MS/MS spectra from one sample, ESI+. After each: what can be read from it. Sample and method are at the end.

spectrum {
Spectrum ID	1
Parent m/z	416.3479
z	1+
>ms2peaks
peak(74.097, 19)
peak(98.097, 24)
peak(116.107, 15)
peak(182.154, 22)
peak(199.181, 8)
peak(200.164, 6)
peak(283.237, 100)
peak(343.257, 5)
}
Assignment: Formula candidates: C22H46N3O4+ 0.60. Under C22H46N3O4+: fragments: 283.237 C16H31N2O2+, 200.164 C11H22NO2+, 199.181 C11H23N2O+, 182.154 C11H20NO+, 116.107 C6H14NO+, 98.097 C6H12N+, 74.097 C4H12N+. Retention time: 195 s.

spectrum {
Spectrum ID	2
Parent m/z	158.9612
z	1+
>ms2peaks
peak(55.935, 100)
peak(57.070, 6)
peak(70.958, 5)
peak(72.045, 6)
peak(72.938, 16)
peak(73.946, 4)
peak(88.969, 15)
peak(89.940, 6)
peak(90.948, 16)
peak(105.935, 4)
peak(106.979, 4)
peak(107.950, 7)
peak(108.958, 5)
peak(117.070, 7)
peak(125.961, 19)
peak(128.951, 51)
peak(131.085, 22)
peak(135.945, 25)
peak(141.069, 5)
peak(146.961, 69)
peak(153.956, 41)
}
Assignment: Likely inorganic or metal-containing ion. Retention time: 218 s.

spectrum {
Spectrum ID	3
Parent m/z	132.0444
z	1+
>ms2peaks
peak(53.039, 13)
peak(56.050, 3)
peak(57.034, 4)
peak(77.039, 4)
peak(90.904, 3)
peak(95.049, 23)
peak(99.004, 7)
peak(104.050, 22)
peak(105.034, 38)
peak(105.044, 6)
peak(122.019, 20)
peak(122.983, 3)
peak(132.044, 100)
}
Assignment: C8H6NO+; most likely C8H5NO as [M+H]+. No structure assigned. Retention time: 218 s.

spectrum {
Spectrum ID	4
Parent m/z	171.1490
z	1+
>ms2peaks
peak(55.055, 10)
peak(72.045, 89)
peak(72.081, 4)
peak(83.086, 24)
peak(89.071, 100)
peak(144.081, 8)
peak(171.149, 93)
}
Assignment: C9H19N2O+; most likely C9H18N2O as [M+H]+. No structure assigned. Retention time: 211 s.
Peak assignments: m/z 171.149 C9H19N2O+ (precursor); m/z 89.071 C3H9N2O+ loss of C6H10; m/z 83.086 C6H11+ loss of C3H8N2O; m/z 72.081 C4H10N+ loss of C5H9NO; m/z 72.045 C3H6NO+ loss of C6H13N; m/z 55.055 C4H7+
Ranked candidates for C9H18N2O [M+H]+: 0.28 3-Cyclohexyl-1,1-dimethylurea, CN(C)C(=O)NC1CCCCC1; 0.72 other

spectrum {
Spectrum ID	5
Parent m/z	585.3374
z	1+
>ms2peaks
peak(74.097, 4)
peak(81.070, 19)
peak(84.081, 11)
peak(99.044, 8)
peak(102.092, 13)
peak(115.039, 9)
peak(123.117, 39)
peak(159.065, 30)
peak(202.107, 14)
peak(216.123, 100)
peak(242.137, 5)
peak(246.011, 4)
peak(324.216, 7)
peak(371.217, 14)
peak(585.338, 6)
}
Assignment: Ion formula probably C29H49N2O10+. Retention time: 226 s.
Peak assignments: m/z 585.338 C29H49N2O10+ (precursor); m/z 371.217 C18H31N2O6+; m/z 324.216 C18H30NO4+; m/z 216.123 C10H18NO4+; m/z 202.107 C9H16NO4+; m/z 159.065 C7H11O4+; m/z 123.117 C9H15+; m/z 115.039 C5H7O3+; m/z 102.092 C5H12NO+; m/z 99.044 C5H7O2+; m/z 84.081 C5H10N+; m/z 81.070 C6H9+; m/z 74.097 C4H12N+

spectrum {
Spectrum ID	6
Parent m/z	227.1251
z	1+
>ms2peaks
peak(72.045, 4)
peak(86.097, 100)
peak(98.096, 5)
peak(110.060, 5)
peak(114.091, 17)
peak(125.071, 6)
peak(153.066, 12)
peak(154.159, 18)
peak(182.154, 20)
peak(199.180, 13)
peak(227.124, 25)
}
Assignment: By mass alone: 153.066 C7H9N2O2+. Formula candidates: C8H15N6O2+ 0.15. Retention time: 194 s.

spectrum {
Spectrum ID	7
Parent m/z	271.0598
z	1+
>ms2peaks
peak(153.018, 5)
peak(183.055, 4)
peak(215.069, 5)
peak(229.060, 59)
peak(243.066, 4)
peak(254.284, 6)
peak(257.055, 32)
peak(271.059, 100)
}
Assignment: The ion is C15H11O5+. Retention time: 222 s.

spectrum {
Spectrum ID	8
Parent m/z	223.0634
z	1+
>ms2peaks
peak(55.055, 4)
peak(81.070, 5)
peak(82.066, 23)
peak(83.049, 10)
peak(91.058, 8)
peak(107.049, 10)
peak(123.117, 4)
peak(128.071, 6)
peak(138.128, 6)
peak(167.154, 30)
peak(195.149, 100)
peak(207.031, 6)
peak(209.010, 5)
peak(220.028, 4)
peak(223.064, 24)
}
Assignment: By mass alone: 107.049 C7H7O+, 83.049 C5H7O+, 82.066 C5H8N+, 81.070 C6H9+. Retention time: 158 s.

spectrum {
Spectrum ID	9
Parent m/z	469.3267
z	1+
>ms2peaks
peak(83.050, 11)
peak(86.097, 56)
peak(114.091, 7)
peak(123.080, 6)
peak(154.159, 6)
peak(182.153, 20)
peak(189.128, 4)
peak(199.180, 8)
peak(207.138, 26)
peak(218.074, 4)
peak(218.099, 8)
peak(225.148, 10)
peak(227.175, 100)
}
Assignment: Formula candidates: C25H45N2O6+ 0.59. Under C25H45N2O6+: fragments: 227.175 C12H23N2O2+, 225.148 C13H21O3+, 207.138 C13H19O2+, 199.180 C11H23N2O+, 189.128 C13H17O+, 182.153 C11H20NO+, 154.159 C10H20N+, 123.080 C8H11O+, 114.091 C6H12NO+, 86.097 C5H12N+, 83.050 C5H7O+. Retention time: 164 s.

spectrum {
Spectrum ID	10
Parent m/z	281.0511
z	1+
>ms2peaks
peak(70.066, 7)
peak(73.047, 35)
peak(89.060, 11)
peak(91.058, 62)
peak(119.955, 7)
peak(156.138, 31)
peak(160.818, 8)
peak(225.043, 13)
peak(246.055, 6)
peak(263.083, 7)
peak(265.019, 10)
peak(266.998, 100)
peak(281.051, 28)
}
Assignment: Likely siloxane background ion. Retention time: 167 s.

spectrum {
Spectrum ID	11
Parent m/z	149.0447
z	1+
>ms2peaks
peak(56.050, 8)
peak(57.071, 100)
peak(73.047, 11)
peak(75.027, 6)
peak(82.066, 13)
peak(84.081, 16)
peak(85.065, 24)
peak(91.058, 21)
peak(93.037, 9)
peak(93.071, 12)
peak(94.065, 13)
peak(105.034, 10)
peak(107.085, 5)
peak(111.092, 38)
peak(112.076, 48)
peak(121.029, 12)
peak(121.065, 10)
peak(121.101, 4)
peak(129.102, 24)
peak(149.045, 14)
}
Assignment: By mass alone: 94.065 C6H8N+, 82.066 C5H8N+. Retention time: 156 s.

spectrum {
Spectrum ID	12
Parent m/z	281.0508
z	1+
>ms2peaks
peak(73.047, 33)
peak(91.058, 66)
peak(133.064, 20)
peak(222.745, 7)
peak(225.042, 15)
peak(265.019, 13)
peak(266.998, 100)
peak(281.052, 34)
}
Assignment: Likely siloxane background ion. Retention time: 218 s.

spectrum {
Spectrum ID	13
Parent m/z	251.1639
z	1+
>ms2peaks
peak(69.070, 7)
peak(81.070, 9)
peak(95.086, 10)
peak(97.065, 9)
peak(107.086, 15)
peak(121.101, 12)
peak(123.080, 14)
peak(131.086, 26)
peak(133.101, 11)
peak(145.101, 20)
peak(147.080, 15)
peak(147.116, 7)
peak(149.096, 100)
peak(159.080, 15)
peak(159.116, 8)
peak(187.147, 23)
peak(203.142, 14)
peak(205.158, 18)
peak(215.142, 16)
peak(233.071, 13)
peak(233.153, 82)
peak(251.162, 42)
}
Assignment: C15H23O3+; most likely C15H22O3 as [M+H]+. No structure assigned. Retention time: 209 s.
Peak assignments: m/z 251.162 C15H23O3+ (precursor); m/z 233.153 C15H21O2+ loss of H2O; m/z 205.158 C14H21O+ loss of CH2O2; m/z 187.147 C14H19+ loss of CH2O2 + H2O; m/z 149.096 C10H13O+; m/z 147.116 C11H15+; m/z 147.080 C10H11O+; m/z 145.101 C11H13+; m/z 133.101 C10H13+; m/z 131.086 C10H11+; m/z 123.080 C8H11O+; m/z 121.101 C9H13+; m/z 107.086 C8H11+; m/z 97.065 C6H9O+; m/z 95.086 C7H11+; m/z 81.070 C6H9+; m/z 69.070 C5H9+

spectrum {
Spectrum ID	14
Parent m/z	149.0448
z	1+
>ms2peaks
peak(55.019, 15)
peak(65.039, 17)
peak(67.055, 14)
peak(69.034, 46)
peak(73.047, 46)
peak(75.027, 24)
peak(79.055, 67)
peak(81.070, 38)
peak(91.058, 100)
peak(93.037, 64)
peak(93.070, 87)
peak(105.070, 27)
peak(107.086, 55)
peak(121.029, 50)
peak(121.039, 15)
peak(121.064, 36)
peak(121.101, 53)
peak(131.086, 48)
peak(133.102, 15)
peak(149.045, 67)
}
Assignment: By mass alone: 69.034 C4H5O+. Retention time: 179 s.

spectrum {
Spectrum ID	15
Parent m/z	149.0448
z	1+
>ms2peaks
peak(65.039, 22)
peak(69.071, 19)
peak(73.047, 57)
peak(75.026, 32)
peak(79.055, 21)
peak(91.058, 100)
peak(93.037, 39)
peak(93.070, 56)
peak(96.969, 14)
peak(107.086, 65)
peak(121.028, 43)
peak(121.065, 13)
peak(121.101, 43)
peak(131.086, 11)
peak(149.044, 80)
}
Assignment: By mass alone: 79.055 C6H7+. Retention time: 208 s.

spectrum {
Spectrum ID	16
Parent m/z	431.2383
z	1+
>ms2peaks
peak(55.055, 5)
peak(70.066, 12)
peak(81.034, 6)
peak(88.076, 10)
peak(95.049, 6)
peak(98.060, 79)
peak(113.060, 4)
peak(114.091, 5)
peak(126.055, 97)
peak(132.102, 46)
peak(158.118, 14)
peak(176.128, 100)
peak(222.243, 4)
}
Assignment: Formula candidates: C20H35N2O8+ 0.63. Under C20H35N2O8+: fragments: 176.128 C8H18NO3+, 158.118 C8H16NO2+, 132.102 C6H14NO2+, 126.055 C6H8NO2+, 114.091 C6H12NO+, 113.060 C6H9O2+, 98.060 C5H8NO+, 95.049 C6H7O+, 88.076 C4H10NO+, 81.034 C5H5O+, 70.066 C4H8N+, 55.055 C4H7+. Retention time: 223 s.

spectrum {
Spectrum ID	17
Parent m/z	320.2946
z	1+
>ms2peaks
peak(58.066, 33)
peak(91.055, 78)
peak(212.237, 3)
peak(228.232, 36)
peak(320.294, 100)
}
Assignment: C21H38NO+; most likely C21H38NO as [M]+. No structure assigned. Retention time: 198 s.
Peak assignments: m/z 320.294 C21H38NO+ (precursor); m/z 228.232 C14H30NO+ loss of C7H8; m/z 212.237 C14H30N+; m/z 91.055 C7H7+; m/z 58.066 C3H8N+
Ranked candidates for C21H38NO [M]+: 0.30 benzyl-(12-hydroxydodecyl)-dimethylazanium, C[N+](C)(CCCCCCCCCCCCO)Cc1ccccc1; 0.12 benzyl-(2-hydroxydodecyl)-dimethylazanium, CCCCCCCCCCC(O)C[N+](C)(C)Cc1ccccc1; 0.10 benzyl-(11-hydroxydodecyl)-dimethylazanium, CC(O)CCCCCCCCCC[N+](C)(C)Cc1ccccc1; 0.48 other

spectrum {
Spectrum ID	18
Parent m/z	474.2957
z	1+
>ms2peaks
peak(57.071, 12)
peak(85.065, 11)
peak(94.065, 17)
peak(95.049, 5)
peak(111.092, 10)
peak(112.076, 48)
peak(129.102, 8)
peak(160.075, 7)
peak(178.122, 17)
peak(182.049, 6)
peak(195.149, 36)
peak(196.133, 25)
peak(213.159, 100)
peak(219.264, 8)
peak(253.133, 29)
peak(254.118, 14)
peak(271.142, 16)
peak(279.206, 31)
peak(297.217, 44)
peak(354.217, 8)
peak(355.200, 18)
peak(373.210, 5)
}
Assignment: By mass alone: 129.102 C6H13N2O+, 112.076 C6H10NO+, 111.092 C6H11N2+, 95.049 C6H7O+, 94.065 C6H8N+, 85.065 C5H9O+. Retention time: 222 s.

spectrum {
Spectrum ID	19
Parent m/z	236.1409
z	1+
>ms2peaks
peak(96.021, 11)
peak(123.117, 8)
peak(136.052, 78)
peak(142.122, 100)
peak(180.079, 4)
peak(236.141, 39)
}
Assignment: By mass alone: 142.122 C8H16NO+, 123.117 C9H15+. Retention time: 175 s.

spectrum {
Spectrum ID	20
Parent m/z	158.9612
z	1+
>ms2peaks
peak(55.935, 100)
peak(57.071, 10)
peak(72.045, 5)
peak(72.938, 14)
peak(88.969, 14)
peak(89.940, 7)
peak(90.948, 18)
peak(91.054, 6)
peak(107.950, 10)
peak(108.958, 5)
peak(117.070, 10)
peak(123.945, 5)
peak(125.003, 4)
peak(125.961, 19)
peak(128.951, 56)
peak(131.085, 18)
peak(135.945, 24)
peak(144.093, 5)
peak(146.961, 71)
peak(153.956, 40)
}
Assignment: Likely inorganic or metal-containing ion. Retention time: 170 s.

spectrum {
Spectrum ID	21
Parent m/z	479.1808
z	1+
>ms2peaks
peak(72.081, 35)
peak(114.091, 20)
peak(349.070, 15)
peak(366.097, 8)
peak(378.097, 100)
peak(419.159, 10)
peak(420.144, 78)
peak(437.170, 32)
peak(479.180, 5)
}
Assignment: Precursor loses C2H2O to 437.170. By mass alone: 114.091 C6H12NO+. Retention time: 210 s.

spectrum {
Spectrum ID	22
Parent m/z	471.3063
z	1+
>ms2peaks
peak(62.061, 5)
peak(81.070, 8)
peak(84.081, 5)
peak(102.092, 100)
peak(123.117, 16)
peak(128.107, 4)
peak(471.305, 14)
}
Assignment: Ion formula probably C24H43N2O7+. Retention time: 196 s.
Peak assignments: m/z 471.305 C24H43N2O7+ (precursor); m/z 128.107 C7H14NO+; m/z 123.117 C9H15+; m/z 102.092 C5H12NO+; m/z 84.081 C5H10N+; m/z 81.070 C6H9+; m/z 62.061 C2H8NO+

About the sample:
Organism or sample type: Streptomyces sp.
Mass spectrometer: Q Exactive HF
Title: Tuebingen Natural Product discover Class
Keywords: Natural compounds, Streptomyces
